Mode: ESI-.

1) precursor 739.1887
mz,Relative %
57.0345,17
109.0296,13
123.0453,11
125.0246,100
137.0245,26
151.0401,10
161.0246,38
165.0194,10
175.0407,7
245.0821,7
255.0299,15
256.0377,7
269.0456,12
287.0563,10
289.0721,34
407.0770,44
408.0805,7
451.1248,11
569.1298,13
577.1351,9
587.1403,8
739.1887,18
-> [M-H]- of C36H36O17; a weak lead is OCC1OC(OC2C(c3ccc(O)c(O)c3)Oc3cc(O)cc(O)c3C2c2c(O)cc(O)c3c2OC(c2ccc(O)c(O)c2)C(O)C3)C(O)C(O)C1O or something close to it. CE 27.5.
Peaks:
  57.0345 = C3H5O-
  109.0296 = C6H5O2-
  123.0453 = C7H7O2-
  125.0246 = C6H5O3-
  137.0245 = C7H5O3-
  151.0401 = C8H7O3-
  161.0246 = C9H5O3-
  165.0194 = C8H5O4-
  175.0407 = C10H7O3-
  245.0821 = C14H13O4-
  269.0456 = C15H9O5-
  287.0563 = C15H11O6-
  289.0721 = C15H13O6-
  407.0770 = C22H15O8-
  451.1248 = C21H23O11-
  569.1298 = C28H25O13- loss of C8H10O4
  577.1351 = C30H25O12- loss of C6H10O5
  587.1403 = C28H27O14- loss of C8H8O3
  739.1887 = precursor

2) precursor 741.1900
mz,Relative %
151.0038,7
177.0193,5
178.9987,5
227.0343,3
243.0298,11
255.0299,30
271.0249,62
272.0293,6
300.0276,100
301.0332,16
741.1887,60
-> [M-H]- of C32H38O20; a weak lead is CC1OC(OCC2OC(Oc3c(-c4ccc(O)c(O)c4)oc4cc(O)cc(O)c4c3=O)C(OC3OCC(O)(CO)C3O)C(O)C2O)C(O)C(O)C1O or something close to it. Likely class: Flavonoids. CE 27.5.
Ranked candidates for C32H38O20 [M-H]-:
  CC1OC(OCC2OC(Oc3c(-c4ccc(O)c(O)c4)oc4cc(O)cc(O)c4c3=O)C(OC3OCC(O)(CO)C3O)C(O)C2O)C(O)C(O)C1O, p=20%
  Helicianeoide B, CC1OC(Oc2c(-c3ccc(O)c(O)c3)oc3cc(O)cc(O)c3c2=O)C(OC2OC(COC3OCC(O)C(O)C3O)C(O)C(O)C2O)C(O)C1O, p=5%
  quercetin 3-(2G-xylosylrutinoside), CC1OC(OCC2OC(Oc3c(-c4ccc(O)c(O)c4)oc4cc(O)cc(O)c4c3=O)C(OC3OCC(O)C(O)C3O)C(O)C2O)C(O)C(O)C1O, p=5%
  not listed, p=70%
Peaks:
  177.0193 = C9H5O4-
  243.0298 = C13H7O5-
  300.0276 = C15H8O7-•
  741.1887 = precursor

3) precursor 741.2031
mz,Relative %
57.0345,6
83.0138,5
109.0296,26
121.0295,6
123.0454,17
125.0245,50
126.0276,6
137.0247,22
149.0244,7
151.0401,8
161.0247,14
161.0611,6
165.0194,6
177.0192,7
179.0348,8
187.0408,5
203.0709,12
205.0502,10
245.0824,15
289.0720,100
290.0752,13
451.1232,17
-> C36H37O17-; most likely C36H38O17 as [M-H]-. No structure assigned. CE 27.5.
Peaks:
  57.0345 = C3H5O-
  83.0138 = C4H3O2-
  109.0296 = C6H5O2-
  121.0295 = C7H5O2-
  123.0454 = C7H7O2-
  125.0245 = C6H5O3-
  137.0247 = C7H5O3-
  149.0244 = C8H5O3-
  151.0401 = C8H7O3-
  161.0247 = C9H5O3-
  161.0611 = C10H9O2-
  165.0194 = C8H5O4-
  177.0192 = C9H5O4-
  179.0348 = C9H7O4-
  187.0408 = C11H7O3-
  203.0709 = C12H11O3-
  205.0502 = C11H9O4-
  245.0824 = C14H13O4-
  289.0720 = C15H13O6-

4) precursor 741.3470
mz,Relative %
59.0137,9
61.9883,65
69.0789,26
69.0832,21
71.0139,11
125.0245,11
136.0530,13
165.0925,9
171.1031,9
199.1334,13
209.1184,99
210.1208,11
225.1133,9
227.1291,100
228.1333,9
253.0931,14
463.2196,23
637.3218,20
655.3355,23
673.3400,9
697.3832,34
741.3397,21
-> Small ions: 171.1031 C9H15O3-, 165.0925 C10H13O2-, 125.0245 C6H5O3-, 71.0139 C3H3O2-, 59.0137 C2H3O2-. CE 27.5.

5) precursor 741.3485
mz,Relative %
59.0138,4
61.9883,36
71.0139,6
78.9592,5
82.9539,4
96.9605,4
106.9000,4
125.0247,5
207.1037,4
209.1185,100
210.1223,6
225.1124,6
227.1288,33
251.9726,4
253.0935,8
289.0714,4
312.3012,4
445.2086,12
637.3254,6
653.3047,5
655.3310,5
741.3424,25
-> Small ions: 125.0247 C6H5O3-, 71.0139 C3H3O2-. CE 27.5.

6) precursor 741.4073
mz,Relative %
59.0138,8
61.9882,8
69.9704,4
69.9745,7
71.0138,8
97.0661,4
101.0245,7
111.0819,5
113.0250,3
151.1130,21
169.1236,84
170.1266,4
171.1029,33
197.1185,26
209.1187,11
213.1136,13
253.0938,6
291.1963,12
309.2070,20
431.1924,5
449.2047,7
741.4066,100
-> C38H61O14-; most likely C38H62O14 as [M-H]-. No structure assigned. CE 27.5.
Peaks:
  59.0138 = C2H3O2-
  71.0138 = C3H3O2-
  97.0661 = C6H9O-
  101.0245 = C4H5O3-
  111.0819 = C7H11O-
  151.1130 = C10H15O-
  169.1236 = C10H17O2-
  171.1029 = C9H15O3-
  197.1185 = C11H17O3-
  209.1187 = C12H17O3-
  213.1136 = C11H17O4-
  253.0938 = C9H17O8-
  291.1963 = C18H27O3-
  309.2070 = C18H29O4-
  431.1924 = C20H31O10-
  449.2047 = C20H33O11-
  741.4066 = precursor

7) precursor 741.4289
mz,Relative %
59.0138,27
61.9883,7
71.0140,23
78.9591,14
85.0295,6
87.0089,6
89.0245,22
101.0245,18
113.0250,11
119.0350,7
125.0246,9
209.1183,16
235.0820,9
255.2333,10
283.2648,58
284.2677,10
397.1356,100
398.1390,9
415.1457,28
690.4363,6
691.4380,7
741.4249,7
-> Small ions: 125.0246 C6H5O3-, 119.0350 C4H7O4-, 113.0250 C5H5O3-, 101.0245 C4H5O3-, 89.0245 C3H5O3-, 87.0089 C3H3O3-, 85.0295 C4H5O2-, 71.0140 C3H3O2-, 59.0138 C2H3O2-. Often a marker: 89.0245 (lactate); isomers are possible. Candidate ion formulas, none certain: C36H61N4O12- (85% of fragment height). CE 27.5.

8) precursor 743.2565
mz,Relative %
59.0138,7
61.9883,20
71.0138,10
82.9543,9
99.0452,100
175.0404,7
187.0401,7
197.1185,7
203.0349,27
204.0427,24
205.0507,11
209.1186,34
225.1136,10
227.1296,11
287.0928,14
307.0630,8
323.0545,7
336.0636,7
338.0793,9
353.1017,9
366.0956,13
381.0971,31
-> Small ions: 99.0452 C5H7O2-, 71.0138 C3H3O2-, 59.0138 C2H3O2-. CE 27.5.

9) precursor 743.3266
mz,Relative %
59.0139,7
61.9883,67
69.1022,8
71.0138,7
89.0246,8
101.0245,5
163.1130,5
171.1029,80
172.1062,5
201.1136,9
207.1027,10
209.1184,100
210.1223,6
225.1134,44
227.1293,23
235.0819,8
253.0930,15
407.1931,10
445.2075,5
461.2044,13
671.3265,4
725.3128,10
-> Small ions: 171.1029 C9H15O3-, 89.0246 C3H5O3-, 71.0138 C3H3O2-, 59.0139 C2H3O2-. Candidate ion formulas, none certain: C34H51N2O16- (90% of fragment height). CE 27.5.

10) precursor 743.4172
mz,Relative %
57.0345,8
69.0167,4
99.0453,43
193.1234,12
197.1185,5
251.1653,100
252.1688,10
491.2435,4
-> Candidate ion formulas, none certain: C45H59O9- (85% of fragment height). If right, neutral C45H60O9, [M-H]-. Under C45H59O9-: main product ions: 251.1653 C15H23O3-, 197.1185 C11H17O3-, 193.1234 C12H17O2-, 99.0453 C5H7O2-, 57.0345 C3H5O-. CE 27.5.

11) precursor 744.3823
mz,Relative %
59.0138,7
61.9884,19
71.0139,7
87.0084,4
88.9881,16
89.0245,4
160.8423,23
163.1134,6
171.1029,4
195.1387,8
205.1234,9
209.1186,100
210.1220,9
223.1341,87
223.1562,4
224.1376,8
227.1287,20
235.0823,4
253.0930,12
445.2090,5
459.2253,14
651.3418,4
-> Small ions: 163.1134 C11H15O-, 71.0139 C3H3O2-, 59.0138 C2H3O2-. CE 27.5.

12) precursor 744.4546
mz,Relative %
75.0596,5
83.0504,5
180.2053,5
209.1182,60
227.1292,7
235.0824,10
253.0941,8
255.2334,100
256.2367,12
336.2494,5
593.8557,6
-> Candidate ion formulas, none certain: C38H66NO13- (69% of fragment height). Under C38H66NO13-: fragment formulas: 255.2334 C16H31O2-, 253.0941 C9H17O8-, 235.0824 C9H15O7-, 227.1292 C12H19O4-, 209.1182 C12H17O3-, 83.0504 C5H7O-. CE 27.5.

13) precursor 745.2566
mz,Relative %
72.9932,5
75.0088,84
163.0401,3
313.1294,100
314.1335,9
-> Ion formula probably C33H45O19-. CE 27.5.
Peaks:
  72.9932 = C2HO3-
  75.0088 = C2H3O3-
  313.1294 = C15H21O7-

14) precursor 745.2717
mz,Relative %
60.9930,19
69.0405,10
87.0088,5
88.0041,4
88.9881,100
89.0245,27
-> Candidate ion formulas, none certain: C37H45O16- (66% of fragment height). If right, neutral C37H46O16, [M-H]-. Under C37H45O16-: main product ions: 89.0245 C3H5O3-, 88.9881 C2HO4-, 87.0088 C3H3O3-, 60.9930 CHO3-. CE 27.5.

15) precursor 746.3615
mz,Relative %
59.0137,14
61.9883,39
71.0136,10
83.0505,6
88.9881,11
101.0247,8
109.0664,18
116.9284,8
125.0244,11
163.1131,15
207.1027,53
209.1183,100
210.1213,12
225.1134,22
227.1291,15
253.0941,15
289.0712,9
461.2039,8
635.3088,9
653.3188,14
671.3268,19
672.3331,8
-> Small ions: 163.1131 C11H15O-, 125.0244 C6H5O3-, 109.0664 C7H9O-, 101.0247 C4H5O3-, 83.0505 C5H7O-, 71.0136 C3H3O2-, 59.0137 C2H3O2-. CE 27.5.

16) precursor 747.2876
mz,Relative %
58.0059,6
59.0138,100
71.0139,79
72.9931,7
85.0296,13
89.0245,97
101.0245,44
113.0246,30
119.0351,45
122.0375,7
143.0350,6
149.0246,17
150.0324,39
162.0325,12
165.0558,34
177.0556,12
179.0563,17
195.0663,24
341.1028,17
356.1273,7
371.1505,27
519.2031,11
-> Ion formula probably C37H47O16-. CE 27.5.
Peaks:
  59.0138 = C2H3O2-
  71.0139 = C3H3O2-
  72.9931 = C2HO3-
  85.0296 = C4H5O2-
  89.0245 = C3H5O3-
  101.0245 = C4H5O3-
  113.0246 = C5H5O3-
  119.0351 = C4H7O4-
  143.0350 = C6H7O4-
  149.0246 = C8H5O3-
  150.0324 = C8H6O3-•
  162.0325 = C9H6O3-•
  165.0558 = C9H9O3-
  177.0556 = C10H9O3-
  179.0563 = C6H11O6-
  195.0663 = C10H11O4-
  341.1028 = C19H17O6-
  371.1505 = C21H23O6-
  519.2031 = C30H31O8-

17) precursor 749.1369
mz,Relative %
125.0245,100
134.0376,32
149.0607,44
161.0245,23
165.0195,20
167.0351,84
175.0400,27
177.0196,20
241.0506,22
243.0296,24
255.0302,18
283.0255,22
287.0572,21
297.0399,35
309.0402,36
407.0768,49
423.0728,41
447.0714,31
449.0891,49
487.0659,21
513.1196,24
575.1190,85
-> Ion formula probably C36H29O18-. CE 27.5.
Peaks:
  125.0245 = C6H5O3-
  134.0376 = C8H6O2-•
  149.0607 = C9H9O2-
  161.0245 = C9H5O3-
  165.0195 = C8H5O4-
  167.0351 = C8H7O4-
  175.0400 = C10H7O3-
  177.0196 = C9H5O4-
  241.0506 = C14H9O4-
  243.0296 = C13H7O5-
  287.0572 = C15H11O6-
  309.0402 = C17H9O6-
  407.0768 = C22H15O8-
  423.0728 = C22H15O9-
  449.0891 = C24H17O9-
  513.1196 = C29H21O9-
  575.1190 = C30H23O12- loss of C6H6O6

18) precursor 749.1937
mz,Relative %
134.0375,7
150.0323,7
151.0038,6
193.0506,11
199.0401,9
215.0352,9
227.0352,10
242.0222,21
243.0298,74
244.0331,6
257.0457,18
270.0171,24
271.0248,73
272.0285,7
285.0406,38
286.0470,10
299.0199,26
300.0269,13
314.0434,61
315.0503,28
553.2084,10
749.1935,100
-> C34H37O19-; most likely C34H38O19 as [M-H]-. No structure assigned. CE 27.5.
Peaks:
  193.0506 = C10H9O4-
  199.0401 = C12H7O3-
  215.0352 = C12H7O4-
  227.0352 = C13H7O4-
  243.0298 = C13H7O5-
  257.0457 = C14H9O5-
  285.0406 = C15H9O6-
  314.0434 = C16H10O7-•
  553.2084 = C30H33O10- loss of C4H4O9
  749.1935 = precursor

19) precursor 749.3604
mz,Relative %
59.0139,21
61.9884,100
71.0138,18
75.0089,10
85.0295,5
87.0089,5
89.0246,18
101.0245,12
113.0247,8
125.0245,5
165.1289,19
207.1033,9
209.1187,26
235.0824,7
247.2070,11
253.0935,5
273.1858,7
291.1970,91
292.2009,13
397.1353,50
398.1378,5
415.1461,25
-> Composition C35H57O17-; not identified further. CE 27.5.
Peaks:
  59.0139 = C2H3O2-
  71.0138 = C3H3O2-
  75.0089 = C2H3O3-
  85.0295 = C4H5O2-
  87.0089 = C3H3O3-
  89.0246 = C3H5O3-
  101.0245 = C4H5O3-
  113.0247 = C5H5O3-
  125.0245 = C6H5O3-
  165.1289 = C11H17O-
  207.1033 = C12H15O3-
  209.1187 = C12H17O3-
  235.0824 = C9H15O7-
  247.2070 = C17H27O-
  253.0935 = C9H17O8-
  273.1858 = C18H25O2-
  291.1970 = C18H27O3-
  397.1353 = C15H25O12-
  415.1461 = C15H27O13-

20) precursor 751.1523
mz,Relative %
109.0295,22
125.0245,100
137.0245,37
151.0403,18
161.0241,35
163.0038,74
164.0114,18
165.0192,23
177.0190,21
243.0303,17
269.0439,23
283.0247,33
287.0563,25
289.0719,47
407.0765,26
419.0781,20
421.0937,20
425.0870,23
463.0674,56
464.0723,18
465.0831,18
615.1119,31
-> Ion formula probably C36H31O18-. CE 27.5.
Peaks:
  109.0295 = C6H5O2-
  125.0245 = C6H5O3-
  137.0245 = C7H5O3-
  151.0403 = C8H7O3-
  161.0241 = C9H5O3-
  165.0192 = C8H5O4-
  177.0190 = C9H5O4-
  243.0303 = C13H7O5-
  287.0563 = C15H11O6-
  289.0719 = C15H13O6-
  419.0781 = C23H15O8-
  421.0937 = C23H17O8-
  463.0674 = C24H15O10-
  465.0831 = C24H17O10-

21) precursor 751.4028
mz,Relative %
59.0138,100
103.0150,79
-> Small ions: 59.0138 C2H3O2-. Candidate ion formulas, none certain: C38H59N2O13- (95% of fragment height). CE 27.5.

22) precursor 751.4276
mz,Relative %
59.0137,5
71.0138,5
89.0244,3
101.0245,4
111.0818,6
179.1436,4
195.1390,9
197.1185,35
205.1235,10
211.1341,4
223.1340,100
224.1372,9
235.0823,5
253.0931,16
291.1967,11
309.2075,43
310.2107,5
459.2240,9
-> Small ions: 111.0818 C7H11O-, 71.0138 C3H3O2-. CE 27.5.

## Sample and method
Study organism: Schisandra chinensis
Mass spectrometer: Q Exactive
Study: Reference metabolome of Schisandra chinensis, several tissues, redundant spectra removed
